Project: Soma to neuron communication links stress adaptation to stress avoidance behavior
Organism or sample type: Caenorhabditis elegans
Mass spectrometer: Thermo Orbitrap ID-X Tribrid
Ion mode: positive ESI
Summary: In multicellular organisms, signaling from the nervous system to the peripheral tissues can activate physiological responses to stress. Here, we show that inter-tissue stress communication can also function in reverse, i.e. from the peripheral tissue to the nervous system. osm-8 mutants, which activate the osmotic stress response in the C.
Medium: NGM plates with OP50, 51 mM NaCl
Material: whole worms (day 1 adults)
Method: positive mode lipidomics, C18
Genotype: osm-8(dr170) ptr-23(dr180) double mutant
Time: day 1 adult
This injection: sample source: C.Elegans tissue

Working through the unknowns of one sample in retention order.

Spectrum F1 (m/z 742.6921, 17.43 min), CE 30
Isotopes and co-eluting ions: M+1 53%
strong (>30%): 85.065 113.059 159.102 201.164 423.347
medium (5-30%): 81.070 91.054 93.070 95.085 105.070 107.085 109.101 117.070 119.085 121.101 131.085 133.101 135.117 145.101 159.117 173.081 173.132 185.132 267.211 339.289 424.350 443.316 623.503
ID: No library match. Candidate ion formulas, none certain: C45H92NO6+ (score 0.70, explains 77%). If right, neutral C45H88O6, [M+NH4]+. Under C45H92NO6+: assigned ions: 339.289 C21H39O3+, 267.211 C20H27+, 201.164 C15H21+, 185.132 C14H17+, 173.132 C13H17+, 173.081 C8H13O4+, 159.117 C12H15+, 159.102 C8H15O3+, 145.101 C11H13+, 135.117 C10H15+, 133.101 C10H13+, 131.085 C10H11+, 121.101 C9H13+, 119.085 C9H11+, 117.070 C9H9+, 113.059 C6H9O2+, 109.101 C8H13+, 107.085 C8H11+, 105.070 C8H9+, 95.085 C7H11+, 93.070 C7H9+, 91.054 C7H7+, 85.065 C5H9O+, 81.070 C6H9+.

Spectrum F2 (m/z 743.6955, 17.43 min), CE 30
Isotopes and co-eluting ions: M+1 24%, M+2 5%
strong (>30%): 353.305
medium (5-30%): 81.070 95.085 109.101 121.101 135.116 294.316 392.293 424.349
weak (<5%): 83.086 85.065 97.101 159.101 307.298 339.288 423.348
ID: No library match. No formula scored well. Low-mass fragments fit 135.116 C10H15+, 121.101 C9H13+, 109.101 C8H13+, 95.085 C7H11+, 81.070 C6H9+.

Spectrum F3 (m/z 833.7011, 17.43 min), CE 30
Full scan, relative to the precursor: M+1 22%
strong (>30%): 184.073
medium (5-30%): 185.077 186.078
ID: A weak lead: SM 42:1;O3, C47H95N2O7P, [M+H]+. What was isolated is the M+2 isotope of that ion.

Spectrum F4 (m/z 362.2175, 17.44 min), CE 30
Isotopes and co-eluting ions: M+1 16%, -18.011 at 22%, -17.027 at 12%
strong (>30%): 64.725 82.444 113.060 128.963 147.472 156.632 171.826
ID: The ion is C17H32NO7+. A better scan would help confirm this. Much of the strong signal is not assigned to this ion.

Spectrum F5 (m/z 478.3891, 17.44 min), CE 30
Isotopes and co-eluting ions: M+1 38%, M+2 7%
strong (>30%): 88.112 [C5H14N+]
medium (5-30%): 59.060
weak (<5%): 88.463 88.539 183.666 401.619
ID: The ion is C29H52NO4+.

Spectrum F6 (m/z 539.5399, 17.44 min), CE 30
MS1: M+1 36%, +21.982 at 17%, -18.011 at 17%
strong (>30%): 71.086 [C5H11+] 83.086 [C6H11+] 85.101 [C6H13+] 89.059 97.101 [C7H13+] 111.117 [C8H15+] 133.086 177.112 256.263 311.295 [C20H39O2+]
medium (5-30%): 69.070 [C5H9+] 72.037 112.121 125.133 [C9H17+] 191.204 264.028 327.204 507.784
ID: Tentative composition C35H71O3+. A better scan would help confirm this.

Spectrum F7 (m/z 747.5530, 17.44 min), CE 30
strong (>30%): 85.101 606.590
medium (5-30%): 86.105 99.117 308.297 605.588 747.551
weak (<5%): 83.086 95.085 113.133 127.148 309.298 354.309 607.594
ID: Tentative composition C46H76NaO6+. This ion alone may not settle the call. Much of the strong signal is not assigned to this ion. The spectrum may be mixed.

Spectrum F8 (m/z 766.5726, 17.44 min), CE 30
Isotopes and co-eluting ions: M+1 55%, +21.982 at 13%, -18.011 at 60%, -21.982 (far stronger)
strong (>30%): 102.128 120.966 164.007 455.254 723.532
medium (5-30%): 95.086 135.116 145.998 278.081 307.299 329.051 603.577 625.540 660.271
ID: C42H82NNaO7P+; most likely C42H82NO7P as [M+Na]+. No structure assigned.

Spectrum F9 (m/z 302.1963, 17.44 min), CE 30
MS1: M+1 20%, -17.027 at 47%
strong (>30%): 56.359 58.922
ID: Tentative composition C15H28NO5+. A better scan would help confirm this. Much of the strong signal is not assigned to this ion.

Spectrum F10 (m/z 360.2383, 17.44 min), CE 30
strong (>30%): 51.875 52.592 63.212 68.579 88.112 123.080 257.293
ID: Tentative composition C18H34NO6+. This ion alone may not settle the call. Much of the strong signal is not assigned to this ion. The spectrum may be mixed.

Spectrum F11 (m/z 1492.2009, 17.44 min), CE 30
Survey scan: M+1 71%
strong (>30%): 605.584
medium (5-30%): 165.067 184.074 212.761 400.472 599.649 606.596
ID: Tentative composition C84H169N2O14P2+. This ion alone may not settle the call. Much of the strong signal is not assigned to this ion.

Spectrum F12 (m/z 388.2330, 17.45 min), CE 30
strong (>30%): 88.112 [C5H14N+]
medium (5-30%): 102.127 [C6H16N+] 169.055 253.108 331.061
ID: Tentative composition C19H34NO7+. This ion alone may not settle the call. The spectrum may be mixed.

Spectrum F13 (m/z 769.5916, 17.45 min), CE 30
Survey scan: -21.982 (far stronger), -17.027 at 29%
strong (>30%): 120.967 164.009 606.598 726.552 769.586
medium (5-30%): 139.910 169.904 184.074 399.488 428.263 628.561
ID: Probably PE O-37:1, C42H84NO7P, as [M+Na]+. What was isolated is the M+1 isotope of that ion.

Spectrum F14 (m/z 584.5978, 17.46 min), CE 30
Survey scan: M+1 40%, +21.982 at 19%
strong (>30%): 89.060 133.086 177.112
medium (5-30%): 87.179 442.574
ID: Tentative composition C37H78NO3+. A better scan would help confirm this.

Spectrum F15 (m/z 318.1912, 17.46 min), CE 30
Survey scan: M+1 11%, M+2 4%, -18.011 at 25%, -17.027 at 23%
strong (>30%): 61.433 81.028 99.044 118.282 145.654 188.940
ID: The ion is C15H28NO6+. A better scan would help confirm this. Much of the strong signal is not assigned to this ion.

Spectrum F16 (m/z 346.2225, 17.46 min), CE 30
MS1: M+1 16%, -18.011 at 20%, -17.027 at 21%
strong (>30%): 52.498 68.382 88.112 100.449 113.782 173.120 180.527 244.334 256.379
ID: Tentative composition C17H32NO6+. A better scan would help confirm this. Much of the strong signal is not assigned to this ion.

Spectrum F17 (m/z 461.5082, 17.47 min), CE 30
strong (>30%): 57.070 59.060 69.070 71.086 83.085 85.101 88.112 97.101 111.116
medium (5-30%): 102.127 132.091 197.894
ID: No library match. No formula scored well. Low-mass fragments fit 111.116 C8H15+, 102.127 C6H16N+, 97.101 C7H13+, 88.112 C5H14N+, 85.101 C6H13+, 83.085 C6H11+, 71.086 C5H11+, 69.070 C5H9+, 59.060 C2H7N2+, 57.070 C4H9+. The spectrum may be mixed.

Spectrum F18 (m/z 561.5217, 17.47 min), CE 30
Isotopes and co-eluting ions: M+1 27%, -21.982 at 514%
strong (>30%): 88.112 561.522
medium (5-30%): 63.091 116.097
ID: Tentative composition C35H70NaO3+. This ion alone may not settle the call.

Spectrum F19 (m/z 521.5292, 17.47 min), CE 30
strong (>30%): 55.941 71.085 [C5H11+] 83.086 [C6H11+] 88.112 97.101 [C7H13+] 295.721 330.285
ID: Tentative composition C35H69O2+. This ion alone may not settle the call. The spectrum may be mixed.
